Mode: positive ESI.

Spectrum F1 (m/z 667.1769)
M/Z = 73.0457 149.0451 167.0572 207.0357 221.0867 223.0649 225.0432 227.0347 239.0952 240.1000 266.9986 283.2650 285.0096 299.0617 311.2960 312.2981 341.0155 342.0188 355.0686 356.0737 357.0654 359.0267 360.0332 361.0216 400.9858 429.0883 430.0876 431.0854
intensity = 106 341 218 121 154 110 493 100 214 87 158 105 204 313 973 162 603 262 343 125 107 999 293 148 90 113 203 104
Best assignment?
Likely siloxane background ion. RT = 9.5 min

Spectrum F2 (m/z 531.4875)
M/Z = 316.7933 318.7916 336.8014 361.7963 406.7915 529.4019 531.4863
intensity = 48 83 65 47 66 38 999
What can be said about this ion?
Composition C32H64N2NaO2+; not identified further. Another ion of the same compound would help confirm this. RT = 10.7 min

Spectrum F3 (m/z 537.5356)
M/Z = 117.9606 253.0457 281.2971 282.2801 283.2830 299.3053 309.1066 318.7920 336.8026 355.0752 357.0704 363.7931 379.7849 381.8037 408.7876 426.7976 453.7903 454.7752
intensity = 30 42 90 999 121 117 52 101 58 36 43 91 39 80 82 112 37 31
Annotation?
[M+H]+ of C34H68N2O2; a weak lead is N-[2-(hexadecanoylamino)ethyl]hexadecanamide, CCCCCCCCCCCCCCCC(=O)NCCNC(=O)CCCCCCCCCCCCCCC or something close to it. Class: Fatty Acyls. RT = 10.6 min.
Structure candidates for C34H68N2O2 [M+H]+, most likely first: 0.64 N-[2-(hexadecanoylamino)ethyl]hexadecanamide, CCCCCCCCCCCCCCCC(=O)NCCNC(=O)CCCCCCCCCCCCCCC | 0.36 none of these
Annotated peaks: 299.3053 C18H39N2O+ | 282.2801 C18H36NO+

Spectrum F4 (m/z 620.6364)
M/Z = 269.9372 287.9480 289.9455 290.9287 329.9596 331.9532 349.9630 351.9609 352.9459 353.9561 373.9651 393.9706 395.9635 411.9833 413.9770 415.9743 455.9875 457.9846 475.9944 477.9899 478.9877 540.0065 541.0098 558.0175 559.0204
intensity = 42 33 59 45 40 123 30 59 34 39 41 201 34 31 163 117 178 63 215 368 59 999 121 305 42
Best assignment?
Likely inorganic or metal-containing ion. This scan alone may not settle the call. RT = 10.2 min

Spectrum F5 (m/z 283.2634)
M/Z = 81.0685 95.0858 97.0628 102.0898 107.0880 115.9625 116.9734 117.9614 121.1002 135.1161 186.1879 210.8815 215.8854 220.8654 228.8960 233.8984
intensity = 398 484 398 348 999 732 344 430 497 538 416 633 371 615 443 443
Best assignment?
Ion C18H35O2+, likely [M+H]+ of C18H34O2; structure open. Some main peaks are unassigned, so the spectrum may be mixed. RT = 8.6 min

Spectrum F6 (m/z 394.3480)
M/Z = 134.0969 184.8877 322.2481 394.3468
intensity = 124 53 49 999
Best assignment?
Tentatively DODPA, CC(C)(C)CC(C)(C)c1ccc(Nc2ccc(C(C)(C)CC(C)(C)C)cc2)cc1 (C28H43N, [M+H]+). Class: Benzene and substituted derivatives. This scan alone may not settle the call. RT = 9.9 min.
Structure candidates for C28H43N [M+H]+, most likely first: 0.53 DODPA, CC(C)(C)CC(C)(C)c1ccc(Nc2ccc(C(C)(C)CC(C)(C)C)cc2)cc1 | 0.03 CCCCCC(C)(C)c1ccc(Nc2ccc(C(C)(C)CCCCC)cc2)cc1 | 0.44 none of these
Annotated peaks: 394.3468 C28H44N+ (precursor) | 134.0969 C9H12N+

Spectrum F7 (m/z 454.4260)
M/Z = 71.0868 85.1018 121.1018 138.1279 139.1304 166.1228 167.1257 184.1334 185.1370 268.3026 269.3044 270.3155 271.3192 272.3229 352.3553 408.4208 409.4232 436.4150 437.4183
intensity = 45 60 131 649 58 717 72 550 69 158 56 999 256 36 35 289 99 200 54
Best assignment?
[M+H]+ of C28H55NO3; a weak lead is 10-(octadecylamino)-10-oxodecanoic acid, CCCCCCCCCCCCCCCCCCNC(=O)CCCCCCCCC(=O)O or something close to it. Class: Fatty Acyls. RT = 9.2 min.
Structure candidates for C28H55NO3 [M+H]+, most likely first: 0.69 10-(octadecylamino)-10-oxodecanoic acid, CCCCCCCCCCCCCCCCCCNC(=O)CCCCCCCCC(=O)O | 0.31 none of these
Annotated peaks: 436.4150 C28H54NO2+ (loss of H2O) | 408.4208 C27H54NO+ (loss of CH2O2) | 270.3155 C18H40N+ | 184.1334 C10H18NO2+ | 166.1228 C10H16NO+ | 138.1279 C9H16N+ | 121.1018 C9H13+ | 85.1018 C6H13+

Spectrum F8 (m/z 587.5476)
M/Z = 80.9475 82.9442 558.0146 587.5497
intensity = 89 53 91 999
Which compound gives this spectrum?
Likely inorganic or metal-containing ion. This scan alone may not settle the call. RT = 11.4 min

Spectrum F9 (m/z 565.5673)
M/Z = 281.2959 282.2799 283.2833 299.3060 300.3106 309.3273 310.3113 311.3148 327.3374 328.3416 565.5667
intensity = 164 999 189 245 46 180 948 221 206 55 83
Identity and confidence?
[M+H]+ of C36H72N2O2; probably N-[2-(hexadecanoylamino)ethyl]octadecanamide, CCCCCCCCCCCCCCCCCC(=O)NCCNC(=O)CCCCCCCCCCCCCCC or a near isomer. Class: Fatty Acyls. RT = 9.9 min.
Structure candidates for C36H72N2O2 [M+H]+, most likely first: 0.73 N-[2-(hexadecanoylamino)ethyl]octadecanamide, CCCCCCCCCCCCCCCCCC(=O)NCCNC(=O)CCCCCCCCCCCCCCC | 0.27 none of these
Annotated peaks: 565.5667 C36H73N2O2+ (precursor) | 327.3374 C20H43N2O+ | 310.3113 C20H40NO+ | 309.3273 C20H41N2+ | 299.3060 C18H39N2O+ | 282.2799 C18H36NO+ | 281.2959 C18H37N2+

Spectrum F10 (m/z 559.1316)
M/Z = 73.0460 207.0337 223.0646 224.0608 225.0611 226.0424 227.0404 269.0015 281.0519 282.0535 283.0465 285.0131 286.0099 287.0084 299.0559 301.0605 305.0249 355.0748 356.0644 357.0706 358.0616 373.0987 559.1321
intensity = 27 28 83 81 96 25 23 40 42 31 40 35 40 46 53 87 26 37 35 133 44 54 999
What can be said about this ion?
Likely siloxane background ion. This scan alone may not settle the call. RT = 8.5 min

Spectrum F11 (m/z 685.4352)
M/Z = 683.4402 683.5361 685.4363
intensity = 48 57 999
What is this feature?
Composition C42H63NaO4P+; not identified further. Another ion of the same compound would help confirm this. RT = 11.2 min

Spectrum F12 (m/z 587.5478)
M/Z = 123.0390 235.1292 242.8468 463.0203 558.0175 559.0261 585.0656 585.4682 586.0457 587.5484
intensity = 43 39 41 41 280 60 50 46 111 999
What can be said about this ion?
Composition C36H72N2NaO2+; not identified further. Another ion of the same compound would help confirm this. RT = 9.8 min

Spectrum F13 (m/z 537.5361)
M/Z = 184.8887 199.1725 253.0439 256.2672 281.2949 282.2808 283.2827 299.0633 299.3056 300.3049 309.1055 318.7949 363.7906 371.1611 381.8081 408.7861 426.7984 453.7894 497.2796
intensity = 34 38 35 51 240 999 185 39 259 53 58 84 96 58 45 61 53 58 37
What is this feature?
Composition C34H69N2O2+; not identified further. RT = 10.1 min

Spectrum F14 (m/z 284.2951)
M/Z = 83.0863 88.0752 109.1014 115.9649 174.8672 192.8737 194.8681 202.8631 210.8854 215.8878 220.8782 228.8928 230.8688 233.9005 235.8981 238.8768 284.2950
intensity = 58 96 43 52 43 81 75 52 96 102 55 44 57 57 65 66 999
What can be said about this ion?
Ion formula probably C18H38NO+. RT = 8.6 min

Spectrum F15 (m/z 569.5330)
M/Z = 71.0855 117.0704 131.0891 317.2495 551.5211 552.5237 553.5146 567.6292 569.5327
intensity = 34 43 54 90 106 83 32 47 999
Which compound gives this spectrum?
Likely inorganic or metal-containing ion. This scan alone may not settle the call. RT = 8.4 min

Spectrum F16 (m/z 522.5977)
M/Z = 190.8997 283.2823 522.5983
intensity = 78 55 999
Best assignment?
Ion formula probably C36H76N+. This scan alone may not settle the call. RT = 10.1 min

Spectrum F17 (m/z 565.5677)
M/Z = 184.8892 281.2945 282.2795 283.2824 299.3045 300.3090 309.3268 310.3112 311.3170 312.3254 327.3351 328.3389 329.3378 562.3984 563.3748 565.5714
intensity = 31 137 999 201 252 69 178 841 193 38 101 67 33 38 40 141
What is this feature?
[M+H]+ of C36H72N2O2; probably N-[2-(hexadecanoylamino)ethyl]octadecanamide, CCCCCCCCCCCCCCCCCC(=O)NCCNC(=O)CCCCCCCCCCCCCCC or a near isomer. Class: Fatty Acyls. RT = 10.4 min.
Structure candidates for C36H72N2O2 [M+H]+, most likely first: 0.73 N-[2-(hexadecanoylamino)ethyl]octadecanamide, CCCCCCCCCCCCCCCCCC(=O)NCCNC(=O)CCCCCCCCCCCCCCC | 0.27 none of these
Annotated peaks: 565.5714 C36H73N2O2+ (precursor) | 310.3112 C20H40NO+ | 309.3268 C20H41N2+ | 282.2795 C18H36NO+ | 281.2945 C18H37N2+

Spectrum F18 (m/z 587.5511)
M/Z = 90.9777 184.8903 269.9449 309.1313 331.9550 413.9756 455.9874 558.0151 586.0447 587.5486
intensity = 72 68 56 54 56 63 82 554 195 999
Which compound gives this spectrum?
Composition C36H72N2NaO2+; not identified further. Another ion of the same compound would help confirm this. RT = 10.4 min

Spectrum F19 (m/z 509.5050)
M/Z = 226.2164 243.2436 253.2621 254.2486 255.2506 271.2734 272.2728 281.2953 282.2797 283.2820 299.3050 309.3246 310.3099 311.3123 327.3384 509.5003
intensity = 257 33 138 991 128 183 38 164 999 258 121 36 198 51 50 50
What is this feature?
[M+H]+ of C32H64N2O2; a weak lead is N-[2-(tetradecanoylamino)ethyl]hexadecanamide, CCCCCCCCCCCCCCCC(=O)NCCNC(=O)CCCCCCCCCCCCC or something close to it. Class: Fatty Acyls. RT = 10.7 min.
Structure candidates for C32H64N2O2 [M+H]+, most likely first: 0.50 N-[2-(tetradecanoylamino)ethyl]hexadecanamide, CCCCCCCCCCCCCCCC(=O)NCCNC(=O)CCCCCCCCCCCCC | 0.50 none of these
Annotated peaks: 509.5003 C32H65N2O2+ (precursor) | 327.3384 C20H43N2O+ | 310.3099 C20H40NO+ | 299.3050 C18H39N2O+ | 282.2797 C18H36NO+ | 281.2953 C18H37N2+ | 271.2734 C16H35N2O+ | 254.2486 C16H32NO+ | 226.2164 C14H28NO+

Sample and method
Sample origin: Acinonyx jubatus
Mass spectrometer: maXis
This injection: method: C18 UHPLC, maXis Q-TOF, positive mode; treatment: beef-only diet; extract: 50% methanol; material: feces
Data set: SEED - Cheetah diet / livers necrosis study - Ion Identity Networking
